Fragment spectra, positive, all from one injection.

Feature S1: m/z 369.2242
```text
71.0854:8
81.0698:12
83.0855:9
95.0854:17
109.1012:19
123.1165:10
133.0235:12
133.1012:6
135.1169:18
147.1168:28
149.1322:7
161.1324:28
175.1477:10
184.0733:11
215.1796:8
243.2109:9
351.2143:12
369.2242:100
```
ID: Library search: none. Ranked ion formulas (unconfirmed): C18H34NaO6+ (score 0.22, explains 87%); C24H33OS+ (score 0.16, explains 86%). Losses from the precursor: H2O to 351.2143. Fragments with one fitting formula: 161.1324 C12H17+, 149.1322 C11H17+, 147.1168 C11H15+, 135.1169 C10H15+, 133.1012 C10H13+, 123.1165 C9H15+, 109.1012 C8H13+, 95.0854 C7H11+, 83.0855 C6H11+, 81.0698 C6H9+, 71.0854 C5H11+. Retention 13.1 min.

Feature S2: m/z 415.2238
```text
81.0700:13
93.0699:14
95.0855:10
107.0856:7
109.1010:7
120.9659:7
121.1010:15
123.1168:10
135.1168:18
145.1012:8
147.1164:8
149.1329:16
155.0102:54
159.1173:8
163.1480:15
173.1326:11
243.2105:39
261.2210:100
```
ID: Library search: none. Ranked ion formulas (unconfirmed): C21H36O6P+ (score 0.60, explains 93%). Assuming C21H36O6P+: fragments: 261.2210 C18H29O+, 243.2105 C18H27+, 173.1326 C13H17+, 163.1480 C12H19+, 159.1173 C12H15+, 155.0102 C3H8O5P+, 149.1329 C11H17+, 147.1164 C11H15+, 145.1012 C11H13+, 135.1168 C10H15+, 123.1168 C9H15+, 121.1010 C9H13+, 109.1010 C8H13+, 107.0856 C8H11+, 95.0855 C7H11+, 93.0699 C7H9+, 81.0700 C6H9+. Retention 13.1 min.

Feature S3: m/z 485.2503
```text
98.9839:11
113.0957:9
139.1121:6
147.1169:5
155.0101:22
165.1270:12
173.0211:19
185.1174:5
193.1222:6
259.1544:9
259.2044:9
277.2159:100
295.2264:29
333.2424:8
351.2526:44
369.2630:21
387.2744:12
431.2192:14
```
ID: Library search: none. Ranked ion formulas (unconfirmed): C23H42KO8+ (score 0.10, explains 93%). Losses from the precursor: 3 H2O to 431.2192, H3PO4 to 387.2744. Fragments with one fitting formula: 147.1169 C11H15+, 139.1121 C9H15O+, 113.0957 C7H13O+. Retention 13.1 min.

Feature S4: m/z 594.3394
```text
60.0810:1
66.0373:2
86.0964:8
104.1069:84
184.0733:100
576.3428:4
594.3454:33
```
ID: Tentative composition C28H53NO10P+. Retention 13.1 min.
Peak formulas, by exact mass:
  m/z 594.3454 precursor
  m/z 184.0733 C5H15NO4P+
  m/z 104.1069 C5H14NO+
  m/z 86.0964 C5H12N+

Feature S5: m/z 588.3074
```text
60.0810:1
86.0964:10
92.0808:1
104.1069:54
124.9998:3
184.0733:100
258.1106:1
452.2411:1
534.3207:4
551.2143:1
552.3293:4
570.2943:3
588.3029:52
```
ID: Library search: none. Formula: undetermined. Fragments with one fitting formula: 104.1069 C5H14NO+, 86.0964 C5H12N+. Retention 13.1 min.

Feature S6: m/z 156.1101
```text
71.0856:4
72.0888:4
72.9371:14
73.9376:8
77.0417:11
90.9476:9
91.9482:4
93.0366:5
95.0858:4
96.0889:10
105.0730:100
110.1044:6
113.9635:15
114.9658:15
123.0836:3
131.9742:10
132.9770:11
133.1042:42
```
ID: Tentative composition C9H15O2+. The selected precursor is its M+1 isotope peak. Retention 13.2 min.

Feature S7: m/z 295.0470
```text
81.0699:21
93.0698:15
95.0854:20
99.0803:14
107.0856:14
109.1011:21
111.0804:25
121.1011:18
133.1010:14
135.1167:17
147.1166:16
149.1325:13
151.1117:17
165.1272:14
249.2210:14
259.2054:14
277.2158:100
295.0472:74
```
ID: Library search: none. Formula: undetermined. Fragments with one fitting formula: 111.0804 C7H11O+, 109.1011 C8H13+, 107.0856 C8H11+, 99.0803 C6H11O+, 95.0854 C7H11+, 93.0698 C7H9+, 81.0699 C6H9+. Retention 13.2 min.

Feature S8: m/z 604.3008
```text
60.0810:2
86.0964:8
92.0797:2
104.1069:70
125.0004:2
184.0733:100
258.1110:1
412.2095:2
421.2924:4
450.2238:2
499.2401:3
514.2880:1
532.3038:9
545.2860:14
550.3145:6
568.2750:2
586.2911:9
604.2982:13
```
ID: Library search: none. Formula: undetermined. Fragments with one fitting formula: 104.1069 C5H14NO+, 86.0964 C5H12N+. Retention 13.2 min.

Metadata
Source: Homo sapiens
Material: serum (reference material SRM 909c)
Method: LC-MS/MS positive, data-dependent MS2 setting IE1
Dataset: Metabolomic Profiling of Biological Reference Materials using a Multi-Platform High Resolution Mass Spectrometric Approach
